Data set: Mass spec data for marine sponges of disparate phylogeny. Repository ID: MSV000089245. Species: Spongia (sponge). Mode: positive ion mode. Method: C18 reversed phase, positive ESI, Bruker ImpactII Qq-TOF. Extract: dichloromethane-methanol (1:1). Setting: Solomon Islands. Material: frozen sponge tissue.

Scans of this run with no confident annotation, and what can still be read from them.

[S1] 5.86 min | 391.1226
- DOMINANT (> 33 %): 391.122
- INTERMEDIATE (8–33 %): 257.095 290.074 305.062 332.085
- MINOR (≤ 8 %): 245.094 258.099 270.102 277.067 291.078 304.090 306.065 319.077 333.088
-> Tentatively Shermilamine B, CC(=O)NCCc1c2c(c3nccc4c3c1Nc1ccccc1-4)N=C(O)CS2 (C21H18N4O2S, [M+H]+). Likely class: Quinolines and derivatives.
Chance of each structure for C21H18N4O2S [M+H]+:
  Shermilamine B, CC(=O)NCCc1c2c(c3nccc4c3c1Nc1ccccc1-4)N=C(O)CS2: 0.53
  not listed: 0.47
Peak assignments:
  m/z 391.122 C21H19N4O2S+ precursor
  m/z 332.085 C19H14N3OS+ (loss of C2H5NO)
  m/z 305.062 C19H13O2S+ (loss of C2H6N4)
  m/z 304.090 C18H14N3S+ (loss of C3H5NO2)
  m/z 290.074 C17H12N3S+
  m/z 277.067 C18H13OS+
  m/z 270.102 C18H12N3+
  m/z 257.095 C19H13O+

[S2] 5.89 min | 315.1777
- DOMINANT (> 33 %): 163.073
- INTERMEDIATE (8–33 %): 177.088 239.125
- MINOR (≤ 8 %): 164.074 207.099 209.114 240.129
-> No annotation.

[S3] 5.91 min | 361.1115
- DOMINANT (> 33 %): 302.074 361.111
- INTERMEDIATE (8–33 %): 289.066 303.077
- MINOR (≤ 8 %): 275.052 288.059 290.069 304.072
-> [M+H]+ of C20H16N4OS; a weak lead is Kuanoniamine D, CC(=O)NCCc1c2c3c(ccnc3c3ncsc13)-c1ccccc1N2 or something close to it. Likely class: Quinolines and derivatives.
Chance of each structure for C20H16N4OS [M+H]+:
  Kuanoniamine D, CC(=O)NCCc1c2c3c(ccnc3c3ncsc13)-c1ccccc1N2: 0.40
  CC(=O)NCCc1c2c3c(ccnc3c3scnc13)-c1ccccc1N2 (in silico): 0.04
  not listed: 0.56
Peak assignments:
  m/z 361.111 C20H17N4OS+ precursor
  m/z 302.074 C18H12N3S+ (loss of C2H5NO)

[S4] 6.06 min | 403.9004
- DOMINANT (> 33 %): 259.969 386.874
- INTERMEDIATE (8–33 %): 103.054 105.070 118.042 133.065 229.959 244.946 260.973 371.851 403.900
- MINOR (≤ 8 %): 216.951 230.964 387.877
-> Likely inorganic or metal-containing ion.

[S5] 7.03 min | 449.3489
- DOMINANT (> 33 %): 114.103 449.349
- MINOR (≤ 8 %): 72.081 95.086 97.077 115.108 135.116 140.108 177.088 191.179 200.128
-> Fragments with one fitting formula: 140.108 C8H14NO+, 97.077 C5H9N2+, 95.086 C7H11+, 72.081 C4H10N+. Ranked ion formulas (unconfirmed): C25H45N4O3+ (score 0.31, explains 84%).

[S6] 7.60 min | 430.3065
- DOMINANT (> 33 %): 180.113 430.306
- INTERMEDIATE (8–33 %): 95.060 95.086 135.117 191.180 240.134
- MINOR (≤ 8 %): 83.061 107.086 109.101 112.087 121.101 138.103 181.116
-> C25H40N3O3+; most likely C25H39N3O3 as [M+H]+. No structure assigned.
Peak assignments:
  m/z 430.306 C25H40N3O3+ precursor
  m/z 240.134 C11H18N3O3+
  m/z 180.113 C9H14N3O+
  m/z 138.103 C7H12N3+
  m/z 112.087 C5H10N3+
  m/z 109.101 C8H13+
  m/z 107.086 C8H11+
  m/z 95.086 C7H11+
  m/z 95.060 C5H7N2+
  m/z 83.061 C4H7N2+

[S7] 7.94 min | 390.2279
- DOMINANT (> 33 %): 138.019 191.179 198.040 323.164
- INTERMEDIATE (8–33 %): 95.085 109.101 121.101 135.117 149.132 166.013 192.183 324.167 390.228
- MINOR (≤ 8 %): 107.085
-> Tentative composition C22H32NO5+.
Peak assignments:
  m/z 390.228 C22H32NO5+ precursor
  m/z 323.164 C21H23O3+ (loss of CH9NO2)
  m/z 198.040 C8H8NO5+
  m/z 166.013 C7H4NO4+
  m/z 149.132 C11H17+
  m/z 138.019 C6H4NO3+
  m/z 109.101 C8H13+
  m/z 107.085 C8H11+
  m/z 95.085 C7H11+

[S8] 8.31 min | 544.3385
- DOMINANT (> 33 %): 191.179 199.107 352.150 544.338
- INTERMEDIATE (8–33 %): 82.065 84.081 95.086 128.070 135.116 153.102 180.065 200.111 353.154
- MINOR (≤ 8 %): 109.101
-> Fragments with one fitting formula: 109.101 C8H13+, 95.086 C7H11+, 84.081 C5H10N+, 82.065 C5H8N+.

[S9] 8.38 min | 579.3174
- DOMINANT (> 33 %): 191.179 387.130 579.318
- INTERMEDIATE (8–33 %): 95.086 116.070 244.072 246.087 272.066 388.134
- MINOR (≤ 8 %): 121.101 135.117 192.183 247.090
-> Fragments with one fitting formula: 116.070 C5H10NO2+, 95.086 C7H11+.

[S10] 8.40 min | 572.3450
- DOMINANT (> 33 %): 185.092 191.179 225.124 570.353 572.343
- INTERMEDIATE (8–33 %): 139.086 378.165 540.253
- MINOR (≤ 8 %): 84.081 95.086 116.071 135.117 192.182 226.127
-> Fragments with one fitting formula: 116.071 C5H10NO2+, 95.086 C7H11+, 84.081 C5H10N+.

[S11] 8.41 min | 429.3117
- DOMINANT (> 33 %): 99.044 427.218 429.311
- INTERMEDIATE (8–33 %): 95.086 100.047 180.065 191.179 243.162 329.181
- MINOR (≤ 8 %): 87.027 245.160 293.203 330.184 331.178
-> Tentative composition C29H42NaO+. This ion alone may not settle the call. Much of the strong signal is not assigned to this ion.

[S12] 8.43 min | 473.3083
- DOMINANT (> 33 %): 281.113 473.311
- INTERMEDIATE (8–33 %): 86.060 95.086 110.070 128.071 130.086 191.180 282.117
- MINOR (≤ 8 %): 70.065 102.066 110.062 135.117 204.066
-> Fragments with one fitting formula: 95.086 C7H11+, 86.060 C4H8NO+, 70.065 C4H8N+.

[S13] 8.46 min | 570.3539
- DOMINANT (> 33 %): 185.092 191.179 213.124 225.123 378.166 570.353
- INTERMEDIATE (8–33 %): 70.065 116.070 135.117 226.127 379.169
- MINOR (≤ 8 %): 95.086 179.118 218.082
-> Fragments with one fitting formula: 116.070 C5H10NO2+, 95.086 C7H11+, 70.065 C4H8N+. Ranked ion formulas (unconfirmed): C32H48N3O6+ (score 0.09, explains 91%).

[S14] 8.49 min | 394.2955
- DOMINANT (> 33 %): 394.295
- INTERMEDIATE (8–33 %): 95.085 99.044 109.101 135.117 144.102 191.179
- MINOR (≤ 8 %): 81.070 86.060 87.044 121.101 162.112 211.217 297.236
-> Tentative composition C23H40NO4+.
Peak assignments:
  m/z 394.295 C23H40NO4+ precursor
  m/z 162.112 C7H16NO3+
  m/z 144.102 C7H14NO2+
  m/z 109.101 C8H13+
  m/z 99.044 C5H7O2+
  m/z 95.085 C7H11+
  m/z 87.044 C4H7O2+
  m/z 86.060 C4H8NO+
  m/z 81.070 C6H9+

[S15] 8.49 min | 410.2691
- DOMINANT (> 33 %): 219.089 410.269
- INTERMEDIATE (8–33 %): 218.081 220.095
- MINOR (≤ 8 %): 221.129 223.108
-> Tentative composition C26H36NO3+. This scan alone may not settle the call.
Peak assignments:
  m/z 410.269 C26H36NO3+ precursor
  m/z 220.095 C12H14NO3+
  m/z 218.081 C12H12NO3+

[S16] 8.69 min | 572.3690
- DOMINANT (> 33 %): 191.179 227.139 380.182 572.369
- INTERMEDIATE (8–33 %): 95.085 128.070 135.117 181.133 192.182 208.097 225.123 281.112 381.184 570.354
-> Fragments with one fitting formula: 95.085 C7H11+.

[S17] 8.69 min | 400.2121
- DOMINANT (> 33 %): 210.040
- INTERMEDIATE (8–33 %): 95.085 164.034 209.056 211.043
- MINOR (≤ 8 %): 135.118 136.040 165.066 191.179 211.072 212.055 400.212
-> Tentative composition C23H30NO5+.
Peak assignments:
  m/z 400.212 C23H30NO5+ precursor
  m/z 212.055 C9H10NO5+
  m/z 210.040 C9H8NO5+
  m/z 164.034 C8H6NO3+
  m/z 136.040 C7H6NO2+
  m/z 95.085 C7H11+

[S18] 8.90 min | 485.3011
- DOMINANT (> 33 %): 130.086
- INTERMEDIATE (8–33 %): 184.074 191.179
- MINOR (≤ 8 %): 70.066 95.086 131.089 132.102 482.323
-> Tentative composition C28H41N2O5+.
Chance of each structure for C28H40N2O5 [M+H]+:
  COC(=O)C1CCCN1C(=O)CON=C1C=CC2(C)C(=C1)CCC1C2CCC2(C)C1CCC2(C)O: 0.46
  COC(=O)C1CCCN1C(=O)C(C)C(C=CC(C)=CC(C)C(Cc1ccccc1)OC)NC(C)=O: 0.05
  not listed: 0.49
Peak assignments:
  m/z 132.102 C6H14NO2+
  m/z 130.086 C6H12NO2+
  m/z 95.086 C7H11+
  m/z 70.066 C4H8N+

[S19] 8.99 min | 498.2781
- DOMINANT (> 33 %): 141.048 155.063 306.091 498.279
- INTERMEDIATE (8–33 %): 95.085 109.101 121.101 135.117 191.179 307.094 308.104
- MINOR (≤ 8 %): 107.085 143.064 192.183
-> Fragments with one fitting formula: 109.101 C8H13+, 107.085 C8H11+, 95.085 C7H11+.

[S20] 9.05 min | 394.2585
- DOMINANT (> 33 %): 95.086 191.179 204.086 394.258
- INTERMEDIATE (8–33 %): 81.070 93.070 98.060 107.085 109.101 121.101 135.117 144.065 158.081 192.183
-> C22H36NO5+; most likely C22H35NO5 as [M+H]+. No structure assigned.
Peak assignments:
  m/z 394.258 C22H36NO5+ precursor
  m/z 204.086 C8H14NO5+
  m/z 158.081 C7H12NO3+
  m/z 144.065 C6H10NO3+
  m/z 109.101 C8H13+
  m/z 107.085 C8H11+
  m/z 98.060 C5H8NO+
  m/z 95.086 C7H11+
  m/z 93.070 C7H9+
  m/z 81.070 C6H9+

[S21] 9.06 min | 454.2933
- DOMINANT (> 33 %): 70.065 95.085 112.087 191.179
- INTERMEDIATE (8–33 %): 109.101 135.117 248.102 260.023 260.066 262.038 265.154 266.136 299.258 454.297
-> C21H45NO7P+; most likely C21H44NO7P as [M+H]+. No structure assigned. Likely class: Glycerophospholipids. This scan alone may not settle the call.
Chance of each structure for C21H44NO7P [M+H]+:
  CCC(C)CCCCCCCCCCC(=O)OCC(O)COP(=O)(O)OCCNC: 0.30
  CCCCCCCCCCCCCCC(=O)OCC(O)COP(=O)(O)OCCNC (in silico): 0.12
  not listed: 0.58
Peak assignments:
  m/z 454.297 C21H45NO7P+ precursor
  m/z 299.258 C18H35O3+
  m/z 265.154 C12H26O4P+
  m/z 109.101 C8H13+
  m/z 95.085 C7H11+
  m/z 70.065 C4H8N+

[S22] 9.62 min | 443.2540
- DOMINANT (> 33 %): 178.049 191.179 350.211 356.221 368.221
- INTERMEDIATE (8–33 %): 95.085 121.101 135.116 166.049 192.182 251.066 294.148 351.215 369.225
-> Precursor loses C2H5NO2 to 368.221. Fragments with one fitting formula: 95.085 C7H11+.

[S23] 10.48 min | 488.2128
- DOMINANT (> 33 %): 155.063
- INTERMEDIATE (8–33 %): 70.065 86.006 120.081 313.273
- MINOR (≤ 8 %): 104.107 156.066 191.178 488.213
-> C26H35ClN3O2S+; most likely C26H34ClN3O2S as [M+H]+. No structure assigned. Likely class: Carboxylic acids and derivatives.
Peak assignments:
  m/z 488.213 C26H35ClN3O2S+ precursor
  m/z 120.081 C8H10N+
  m/z 104.107 C5H14NO+
  m/z 86.006 C3H4NS+
  m/z 70.065 C4H8N+

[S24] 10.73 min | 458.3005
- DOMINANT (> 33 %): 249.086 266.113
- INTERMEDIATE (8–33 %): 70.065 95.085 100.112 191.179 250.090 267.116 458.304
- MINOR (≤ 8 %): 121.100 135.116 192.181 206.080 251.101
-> Fragments with one fitting formula: 100.112 C6H14N+, 95.085 C7H11+, 70.065 C4H8N+.

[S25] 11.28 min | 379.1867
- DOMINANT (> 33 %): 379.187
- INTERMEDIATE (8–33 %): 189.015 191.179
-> C22H28NaO4+; most likely C22H28O4 as [M+Na]+. No structure assigned. This ion alone may not settle the call.
Peak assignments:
  m/z 379.187 C22H28NaO4+ precursor
  m/z 189.015 C8H6NaO4+

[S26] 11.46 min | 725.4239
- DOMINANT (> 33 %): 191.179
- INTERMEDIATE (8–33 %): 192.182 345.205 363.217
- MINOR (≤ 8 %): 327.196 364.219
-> Tentative composition C42H61O10+. This scan alone may not settle the call.
Peak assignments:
  m/z 363.217 C21H31O5+
  m/z 345.205 C21H29O4+
  m/z 327.196 C21H27O3+

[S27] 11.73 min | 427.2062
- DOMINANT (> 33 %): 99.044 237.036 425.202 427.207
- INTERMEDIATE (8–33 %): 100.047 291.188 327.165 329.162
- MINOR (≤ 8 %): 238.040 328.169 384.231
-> C23H32NaO6+; most likely C23H32O6 as [M+Na]+. No structure assigned. This ion alone may not settle the call.
Peak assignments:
  m/z 237.036 C9H10NaO6+
  m/z 99.044 C5H7O2+

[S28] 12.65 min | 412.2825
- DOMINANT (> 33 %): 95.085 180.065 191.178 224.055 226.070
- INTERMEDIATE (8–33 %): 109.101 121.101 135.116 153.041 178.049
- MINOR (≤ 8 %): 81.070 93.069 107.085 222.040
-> Tentative composition C26H38NO3+.
Chance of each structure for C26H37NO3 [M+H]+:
  CC1=CCCC2C1(C)CCC(C)C2(C)CC1=C(O)C(NC2CCCC2)=CC(=O)C1=O (in silico): 0.19
  not listed: 0.81
Peak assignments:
  m/z 180.065 C9H10NO3+
  m/z 178.049 C9H8NO3+
  m/z 109.101 C8H13+
  m/z 107.085 C8H11+
  m/z 95.085 C7H11+
  m/z 81.070 C6H9+

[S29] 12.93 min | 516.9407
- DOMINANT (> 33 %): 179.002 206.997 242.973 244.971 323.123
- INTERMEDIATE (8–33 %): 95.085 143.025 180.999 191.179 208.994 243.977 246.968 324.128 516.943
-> Fragments with one fitting formula: 95.085 C7H11+.
